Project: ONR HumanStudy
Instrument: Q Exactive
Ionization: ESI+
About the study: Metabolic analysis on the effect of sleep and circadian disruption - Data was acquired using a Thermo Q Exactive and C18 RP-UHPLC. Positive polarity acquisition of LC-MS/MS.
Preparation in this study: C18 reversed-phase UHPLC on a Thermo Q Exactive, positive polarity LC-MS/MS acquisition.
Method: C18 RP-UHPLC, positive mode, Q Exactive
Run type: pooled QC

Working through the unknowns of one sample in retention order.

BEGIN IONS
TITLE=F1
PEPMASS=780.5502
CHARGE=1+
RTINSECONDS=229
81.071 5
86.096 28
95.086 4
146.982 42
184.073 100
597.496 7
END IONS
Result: Likely the lipid PC 36:5 (C44H78NO8P, [M+H]+). Confidence 0.80.
Assigned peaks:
- 81.071 C6H9+
- 86.096 C5H12N+
- 95.086 C7H11+
- 184.073 C5H15NO4P+

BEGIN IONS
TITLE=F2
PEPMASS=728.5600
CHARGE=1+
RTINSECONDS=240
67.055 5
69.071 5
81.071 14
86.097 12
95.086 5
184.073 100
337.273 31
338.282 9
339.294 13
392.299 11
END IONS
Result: Tentative composition C41H79NO7P+. Confidence 0.84.
Assigned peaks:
- 67.055 C5H7+
- 69.071 C5H9+
- 81.071 C6H9+
- 86.097 C5H12N+
- 95.086 C7H11+
- 184.073 C5H15NO4P+
- 337.273 C21H37O3+
- 339.294 C24H37N+•

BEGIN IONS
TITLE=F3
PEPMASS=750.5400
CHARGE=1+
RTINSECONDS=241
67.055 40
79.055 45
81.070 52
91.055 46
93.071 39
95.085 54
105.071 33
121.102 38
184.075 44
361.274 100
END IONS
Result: Tentatively the lipid PE O-36:3 (C41H78NO7P, [M+Na]+). This ion alone may not settle the call. Confidence 0.51.
Assigned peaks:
- 67.055 C5H7+
- 79.055 C6H7+
- 81.070 C6H9+
- 91.055 C7H7+
- 93.071 C7H9+
- 95.085 C7H11+
- 184.075 C12H10NO+
- 361.274 C23H37O3+

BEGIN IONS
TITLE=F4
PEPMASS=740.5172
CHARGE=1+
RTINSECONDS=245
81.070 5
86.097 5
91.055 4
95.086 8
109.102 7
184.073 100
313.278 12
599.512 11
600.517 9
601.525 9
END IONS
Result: Small ions: 109.102 C8H13+, 95.086 C7H11+, 86.097 C5H12N+. No formula scored well. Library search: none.

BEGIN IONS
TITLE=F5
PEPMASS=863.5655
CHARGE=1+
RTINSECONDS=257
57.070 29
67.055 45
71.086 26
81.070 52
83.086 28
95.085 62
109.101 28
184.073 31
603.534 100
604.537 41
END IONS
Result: Small ions: 109.101 C8H13+, 95.085 C7H11+, 83.086 C6H11+, 81.070 C6H9+, 71.086 C5H11+, 67.055 C5H7+, 57.070 C4H9+. No formula scored well. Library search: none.

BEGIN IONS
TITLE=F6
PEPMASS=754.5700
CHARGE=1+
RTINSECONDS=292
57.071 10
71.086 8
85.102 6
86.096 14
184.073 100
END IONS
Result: Small ions: 86.096 C5H12N+, 85.102 C6H13+, 71.086 C5H11+, 57.071 C4H9+. No formula scored well. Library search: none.

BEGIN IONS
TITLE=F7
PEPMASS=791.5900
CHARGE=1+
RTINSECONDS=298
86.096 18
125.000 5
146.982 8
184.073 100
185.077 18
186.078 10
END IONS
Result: Tentative composition C42H84N2O9P+. Confidence 0.58.
Assigned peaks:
- 86.096 C5H12N+
- 125.000 C2H6O4P+
- 184.073 C5H15NO4P+

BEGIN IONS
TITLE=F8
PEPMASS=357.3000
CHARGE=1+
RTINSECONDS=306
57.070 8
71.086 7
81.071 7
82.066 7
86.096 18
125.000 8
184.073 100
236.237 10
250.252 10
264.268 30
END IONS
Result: Small ions: 86.096 C5H12N+, 82.066 C5H8N+, 81.071 C6H9+, 71.086 C5H11+, 57.070 C4H9+. No formula scored well. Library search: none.

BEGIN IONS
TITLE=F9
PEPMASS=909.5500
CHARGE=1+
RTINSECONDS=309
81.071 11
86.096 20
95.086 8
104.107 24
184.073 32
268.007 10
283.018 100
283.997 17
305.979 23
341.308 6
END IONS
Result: Small ions: 104.107 C5H14NO+, 95.086 C7H11+, 86.096 C5H12N+, 81.071 C6H9+. Commonly read as 104.107 (choline), though other structures fit. No formula scored well. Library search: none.

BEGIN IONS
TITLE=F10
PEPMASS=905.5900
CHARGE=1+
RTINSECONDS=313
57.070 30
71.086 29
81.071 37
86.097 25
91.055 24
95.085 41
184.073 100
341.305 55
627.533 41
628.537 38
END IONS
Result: Tentative composition C47H87NO13P+. The selected precursor is its M+1 isotope peak. Confidence 0.57.

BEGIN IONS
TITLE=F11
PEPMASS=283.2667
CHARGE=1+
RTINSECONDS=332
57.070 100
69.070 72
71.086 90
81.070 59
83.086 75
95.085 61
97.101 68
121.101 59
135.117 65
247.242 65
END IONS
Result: Small ions: 83.086 C6H11+, 81.070 C6H9+, 71.086 C5H11+, 69.070 C5H9+, 57.070 C4H9+. No formula scored well. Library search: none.

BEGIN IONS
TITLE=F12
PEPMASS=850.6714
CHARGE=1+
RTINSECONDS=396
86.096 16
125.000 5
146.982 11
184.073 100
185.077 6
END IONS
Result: Likely the lipid PC O-42:5 (C50H92NO7P, [M+H]+). Confidence 0.89.
Assigned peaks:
- 86.096 C5H12N+
- 125.000 C2H6O4P+
- 184.073 C5H15NO4P+

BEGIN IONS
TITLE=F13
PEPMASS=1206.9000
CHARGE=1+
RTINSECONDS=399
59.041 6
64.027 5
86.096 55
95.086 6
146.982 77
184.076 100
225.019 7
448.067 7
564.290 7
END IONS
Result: Small ions: 95.086 C7H11+, 86.096 C5H12N+. No formula scored well. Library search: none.

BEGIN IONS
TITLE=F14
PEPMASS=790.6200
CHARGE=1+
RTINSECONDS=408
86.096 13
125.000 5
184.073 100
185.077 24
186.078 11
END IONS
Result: Tentative composition C44H87NO8P+. The selected precursor is its M+2 isotope peak. Confidence 0.54.

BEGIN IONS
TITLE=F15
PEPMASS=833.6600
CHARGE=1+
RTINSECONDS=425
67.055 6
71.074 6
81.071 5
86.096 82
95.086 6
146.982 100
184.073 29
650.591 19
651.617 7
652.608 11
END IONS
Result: Small ions: 95.086 C7H11+, 86.096 C5H12N+, 81.071 C6H9+, 67.055 C5H7+. No formula scored well. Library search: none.

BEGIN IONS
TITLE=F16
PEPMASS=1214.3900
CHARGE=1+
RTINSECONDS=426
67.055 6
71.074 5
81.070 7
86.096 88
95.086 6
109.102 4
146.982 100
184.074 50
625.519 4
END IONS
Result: Small ions: 95.086 C7H11+, 86.096 C5H12N+, 81.070 C6H9+, 67.055 C5H7+. No formula scored well. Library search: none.

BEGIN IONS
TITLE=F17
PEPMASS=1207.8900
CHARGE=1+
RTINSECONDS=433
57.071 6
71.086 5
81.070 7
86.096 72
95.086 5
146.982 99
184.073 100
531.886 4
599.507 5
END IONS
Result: Small ions: 95.086 C7H11+, 86.096 C5H12N+, 81.070 C6H9+, 71.086 C5H11+, 57.071 C4H9+. No formula scored well. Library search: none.

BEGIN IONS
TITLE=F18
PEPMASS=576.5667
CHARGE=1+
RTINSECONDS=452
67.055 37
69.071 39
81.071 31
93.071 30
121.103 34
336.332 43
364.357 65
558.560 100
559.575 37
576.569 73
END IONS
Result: Small ions: 93.071 C7H9+, 81.071 C6H9+, 69.071 C5H9+, 67.055 C5H7+. No formula scored well. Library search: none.
